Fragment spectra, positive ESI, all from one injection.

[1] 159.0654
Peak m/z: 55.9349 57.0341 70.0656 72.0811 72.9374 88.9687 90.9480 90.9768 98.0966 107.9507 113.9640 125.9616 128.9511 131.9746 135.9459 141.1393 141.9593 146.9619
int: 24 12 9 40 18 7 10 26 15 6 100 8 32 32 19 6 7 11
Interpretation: Ion formula C7H11O4+; adduct and structure open. A better scan would help confirm this. Much of the strong signal is not assigned to this ion. RT 175 s.

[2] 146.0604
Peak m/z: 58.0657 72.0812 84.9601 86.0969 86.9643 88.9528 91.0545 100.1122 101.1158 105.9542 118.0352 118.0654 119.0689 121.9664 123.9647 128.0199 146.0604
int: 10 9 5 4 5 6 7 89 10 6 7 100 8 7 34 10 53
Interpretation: Ion formula C9H8NO+; adduct and structure open. RT 176 s.

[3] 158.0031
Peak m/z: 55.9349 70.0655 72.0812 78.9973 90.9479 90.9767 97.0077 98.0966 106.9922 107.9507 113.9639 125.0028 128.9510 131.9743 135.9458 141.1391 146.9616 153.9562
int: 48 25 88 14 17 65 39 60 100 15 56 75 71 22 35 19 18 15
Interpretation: No formula scored well. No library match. RT 182 s.

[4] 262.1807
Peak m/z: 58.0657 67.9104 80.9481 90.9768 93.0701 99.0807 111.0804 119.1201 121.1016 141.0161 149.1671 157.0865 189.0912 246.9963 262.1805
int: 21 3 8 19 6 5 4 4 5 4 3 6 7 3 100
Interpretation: Likely formula C16H23NO2 ([M+H]+, ion C16H24NO2+). RT 186 s.

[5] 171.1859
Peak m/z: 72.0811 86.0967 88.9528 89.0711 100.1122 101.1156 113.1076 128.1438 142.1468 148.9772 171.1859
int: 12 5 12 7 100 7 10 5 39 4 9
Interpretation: Likely formula C10H22N2 ([M+H]+, ion C10H23N2+). RT 187 s.
Annotated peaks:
72.0811 = C4H10N+ loss of C6H13N
86.0967 = C5H12N+ loss of C5H11N
100.1122 = C6H14N+ loss of C4H9N
113.1076 = C6H13N2+ loss of C4H10
128.1438 = C8H18N+ loss of C2H5N
171.1859 = C10H23N2+ precursor
Candidates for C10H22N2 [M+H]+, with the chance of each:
N,N,N',N'-tetraethylethene-1,2-diamine, CCN(C=CN(CC)CC)CC: 17%
not listed: 83%

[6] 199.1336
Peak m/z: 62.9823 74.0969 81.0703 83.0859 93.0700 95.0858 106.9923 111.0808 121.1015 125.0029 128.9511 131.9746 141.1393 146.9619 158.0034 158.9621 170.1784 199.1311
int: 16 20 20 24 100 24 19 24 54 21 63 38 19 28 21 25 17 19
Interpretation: Likely formula C11H18O3 ([M+H]+, ion C11H19O3+). Much of the strong signal is not assigned to this ion. RT 187 s.

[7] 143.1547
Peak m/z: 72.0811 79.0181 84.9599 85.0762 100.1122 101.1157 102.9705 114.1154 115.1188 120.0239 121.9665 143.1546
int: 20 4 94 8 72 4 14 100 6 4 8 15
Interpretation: Likely formula C8H18N2 ([M+H]+, ion C8H19N2+). RT 187 s.
Annotated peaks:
72.0811 = C4H10N+ loss of C4H9N
85.0762 = C4H9N2+ loss of C4H10
100.1122 = C6H14N+ loss of C2H5N
143.1546 = C8H19N2+ precursor

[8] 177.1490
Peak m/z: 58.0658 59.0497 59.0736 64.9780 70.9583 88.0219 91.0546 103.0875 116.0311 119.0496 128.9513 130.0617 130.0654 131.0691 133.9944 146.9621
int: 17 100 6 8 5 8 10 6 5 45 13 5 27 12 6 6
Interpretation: Likely formula C9H20O3 ([M+H]+, ion C9H21O3+). Much of the strong signal is not assigned to this ion. RT 188 s.

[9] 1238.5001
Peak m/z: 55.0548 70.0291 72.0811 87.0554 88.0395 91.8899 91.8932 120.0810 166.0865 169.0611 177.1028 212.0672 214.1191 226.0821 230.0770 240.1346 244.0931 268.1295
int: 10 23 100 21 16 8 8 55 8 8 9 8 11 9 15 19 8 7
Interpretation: Small ions: 169.0611 C7H9N2O3+, 120.0810 C8H10N+, 88.0395 C3H6NO2+, 87.0554 C3H7N2O+, 72.0811 C4H10N+, 70.0291 C3H4NO+, 55.0548 C4H7+. No formula scored well. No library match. RT 189 s.

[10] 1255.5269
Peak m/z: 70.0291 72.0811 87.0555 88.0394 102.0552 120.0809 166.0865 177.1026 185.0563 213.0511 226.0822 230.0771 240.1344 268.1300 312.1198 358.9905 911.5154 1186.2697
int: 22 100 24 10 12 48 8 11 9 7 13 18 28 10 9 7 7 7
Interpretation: Small ions: 120.0809 C8H10N+, 102.0552 C4H8NO2+, 88.0394 C3H6NO2+, 87.0555 C3H7N2O+, 72.0811 C4H10N+, 70.0291 C3H4NO+. No formula scored well. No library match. RT 189 s.

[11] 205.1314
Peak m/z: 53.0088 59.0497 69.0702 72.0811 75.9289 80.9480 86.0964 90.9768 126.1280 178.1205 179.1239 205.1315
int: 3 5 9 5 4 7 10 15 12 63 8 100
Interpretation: Ion formula probably C10H18N2NaO+. RT 192 s.
Annotated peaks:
59.0497 = C3H7O+ loss of C7H11N2Na
69.0702 = C5H9+ loss of C5H9N2NaO
72.0811 = C4H10N+ loss of C6H8NNaO
86.0964 = C5H12N+ loss of C5H6NNaO
126.1280 = C8H16N+ loss of C2H2NNaO
178.1205 = C9H17NNaO+ loss of HCN
205.1315 = C10H18N2NaO+ precursor

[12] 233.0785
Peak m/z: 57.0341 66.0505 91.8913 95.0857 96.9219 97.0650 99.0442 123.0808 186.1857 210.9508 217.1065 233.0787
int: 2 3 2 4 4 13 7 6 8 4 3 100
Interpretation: Likely formula C11H14O4 ([M+Na]+, ion C11H14NaO4+). A better scan would help confirm this. RT 193 s.
Annotated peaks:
57.0341 = C3H5O+ loss of C8H9NaO3
95.0857 = C7H11+ loss of C4H3NaO4
97.0650 = C6H9O+ loss of C5H5NaO3
99.0442 = C5H7O2+ loss of C6H7NaO2
123.0808 = C8H11O+ loss of C3H3NaO3
233.0787 = C11H14NaO4+ precursor

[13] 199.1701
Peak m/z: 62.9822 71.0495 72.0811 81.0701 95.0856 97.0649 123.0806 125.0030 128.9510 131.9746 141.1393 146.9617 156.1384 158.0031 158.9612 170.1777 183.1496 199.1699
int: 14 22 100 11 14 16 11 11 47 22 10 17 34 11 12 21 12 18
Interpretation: Ion formula probably C12H23O2+. Much of the strong signal is not assigned to this ion. RT 193 s.

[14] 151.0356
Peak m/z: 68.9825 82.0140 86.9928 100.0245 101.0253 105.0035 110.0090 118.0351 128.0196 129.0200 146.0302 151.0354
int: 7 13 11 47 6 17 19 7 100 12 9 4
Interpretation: Likely magnesium adduct ion: MgC5H7N2O2+. RT 194 s.

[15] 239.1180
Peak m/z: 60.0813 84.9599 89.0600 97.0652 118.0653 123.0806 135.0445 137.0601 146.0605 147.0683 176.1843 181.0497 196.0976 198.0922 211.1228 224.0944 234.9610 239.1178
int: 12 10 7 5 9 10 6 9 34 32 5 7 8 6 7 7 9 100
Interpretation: Ion formula probably C15H15N2O+. A better scan would help confirm this. RT 195 s.

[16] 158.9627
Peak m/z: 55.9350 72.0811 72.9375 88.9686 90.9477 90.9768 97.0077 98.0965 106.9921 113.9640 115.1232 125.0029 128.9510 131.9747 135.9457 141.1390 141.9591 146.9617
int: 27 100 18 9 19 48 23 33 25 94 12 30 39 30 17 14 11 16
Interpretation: Reads as inorganic or metal-containing ion. A better scan would help confirm this. RT 195 s.

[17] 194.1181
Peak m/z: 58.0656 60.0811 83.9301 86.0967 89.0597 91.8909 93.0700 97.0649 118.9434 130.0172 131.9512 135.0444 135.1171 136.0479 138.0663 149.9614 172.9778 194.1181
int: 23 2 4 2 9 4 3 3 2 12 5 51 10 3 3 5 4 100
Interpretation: Ion formula probably C11H16NO2+. RT 196 s.
Annotated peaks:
58.0656 = C3H8N+ loss of C8H8O2
60.0811 = C3H10N+ loss of C8H6O2
86.0967 = C5H12N+ loss of C6H4O2
93.0700 = C7H9+ loss of C4H7NO2
97.0649 = C6H9O+ loss of C5H7NO
135.0444 = C8H7O2+ loss of C3H9N
135.1171 = C10H15+ loss of CHNO2
194.1181 = C11H16NO2+ precursor
Candidates, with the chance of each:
(3-carboxyphenyl)methyl-trimethylazanium, C[N+](C)(C)Cc1cccc(C(=O)O)c1 as [M]+: 34%
(4-carboxyphenyl)methyl-trimethylazanium, C[N+](C)(C)Cc1ccc(C(=O)O)cc1 as [M]+: 12%
1,3-Benzodioxolylbutanamine, CCC(N)Cc1ccc2c(c1)OCO2 as [M+H]+: 5%
not listed: 49%

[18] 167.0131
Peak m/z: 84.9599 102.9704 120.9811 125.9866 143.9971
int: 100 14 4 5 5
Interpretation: Reads as inorganic or metal-containing ion. RT 201 s.

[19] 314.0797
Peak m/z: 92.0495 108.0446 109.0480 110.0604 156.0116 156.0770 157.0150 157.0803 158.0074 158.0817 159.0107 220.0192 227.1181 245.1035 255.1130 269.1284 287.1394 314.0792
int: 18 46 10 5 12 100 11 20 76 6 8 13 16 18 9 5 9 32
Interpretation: Small ions: 156.0770 C6H10N3O2+, 110.0604 C6H8NO+, 108.0446 C6H6NO+, 92.0495 C6H6N+. No formula scored well. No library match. RT 205 s.

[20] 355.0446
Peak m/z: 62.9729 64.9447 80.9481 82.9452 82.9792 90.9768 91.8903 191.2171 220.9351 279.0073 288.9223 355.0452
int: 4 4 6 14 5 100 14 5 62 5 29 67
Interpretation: Reads as inorganic or metal-containing ion. RT 205 s.

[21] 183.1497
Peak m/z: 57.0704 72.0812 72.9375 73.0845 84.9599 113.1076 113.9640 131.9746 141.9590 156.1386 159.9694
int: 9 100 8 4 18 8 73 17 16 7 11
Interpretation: Likely formula C10H18N2O ([M+H]+, ion C10H19N2O+). Much of the strong signal is not assigned to this ion. RT 205 s.

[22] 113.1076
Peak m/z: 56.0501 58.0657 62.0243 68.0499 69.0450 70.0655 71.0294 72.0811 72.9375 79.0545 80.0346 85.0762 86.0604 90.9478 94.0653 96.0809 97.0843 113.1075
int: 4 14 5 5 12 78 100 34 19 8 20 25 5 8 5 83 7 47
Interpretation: Ion formula C6H13N2+; adduct and structure open. RT 206 s.
Annotated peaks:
56.0501 = C3H6N+ loss of C3H7N
58.0657 = C3H8N+ loss of C3H5N
68.0499 = C4H6N+ loss of C2H7N
69.0450 = C3H5N2+ loss of C3H8
70.0655 = C4H8N+ loss of C2H5N
72.0811 = C4H10N+ loss of C2H3N
85.0762 = C4H9N2+ loss of C2H4
96.0809 = C6H10N+ loss of NH3
113.1075 = C6H13N2+ precursor

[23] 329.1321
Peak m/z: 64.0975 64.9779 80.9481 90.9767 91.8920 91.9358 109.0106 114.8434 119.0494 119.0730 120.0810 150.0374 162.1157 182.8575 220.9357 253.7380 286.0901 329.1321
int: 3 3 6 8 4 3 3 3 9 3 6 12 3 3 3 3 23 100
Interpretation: Likely formula C18H20N2O2S ([M+H]+, ion C18H21N2O2S+). RT 206 s.
Annotated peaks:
109.0106 = C6H5S+
119.0494 = C8H7O+
119.0730 = C8H9N+•
120.0810 = C8H10N+
150.0374 = C8H8NS+ loss of C10H13NO2
162.1157 = C10H14N2+•
286.0901 = C16H16NO2S+ loss of C2H5N
329.1321 = C18H21N2O2S+ precursor
Candidates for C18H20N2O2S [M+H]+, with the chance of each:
3-methyl-4-(2-piperazin-1-ylphenyl)sulfanylbenzoic acid, Cc1cc(C(=O)O)ccc1Sc1ccccc1N1CCNCC1: 30%
Cc1cc(C(=O)O)ccc1Sc1ccc(N2CCNCC2)cc1 (in silico): 11%
not listed: 59%

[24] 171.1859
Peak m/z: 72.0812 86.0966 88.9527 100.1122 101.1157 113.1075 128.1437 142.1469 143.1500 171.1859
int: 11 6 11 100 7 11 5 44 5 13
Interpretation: Likely formula C10H22N2 ([M+H]+, ion C10H23N2+). RT 207 s.
Annotated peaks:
72.0812 = C4H10N+ loss of C6H13N
86.0966 = C5H12N+ loss of C5H11N
100.1122 = C6H14N+ loss of C4H9N
113.1075 = C6H13N2+ loss of C4H10
128.1437 = C8H18N+ loss of C2H5N
171.1859 = C10H23N2+ precursor
Candidates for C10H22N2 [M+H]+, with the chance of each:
N,N,N',N'-tetraethylethene-1,2-diamine, CCN(C=CN(CC)CC)CC: 17%
not listed: 83%

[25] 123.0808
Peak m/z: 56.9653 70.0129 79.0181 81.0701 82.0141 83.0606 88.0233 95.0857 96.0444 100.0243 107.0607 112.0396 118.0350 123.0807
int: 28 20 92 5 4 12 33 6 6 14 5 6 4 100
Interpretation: Likely formula C8H10O ([M+H]+, ion C8H11O+). RT 207 s.

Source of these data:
Sample origin: Homo sapiens
MS platform: Q Exactive
This injection: material: serum
Data set: U19 T1000 Serum Untargeted Metabolomics
Keywords: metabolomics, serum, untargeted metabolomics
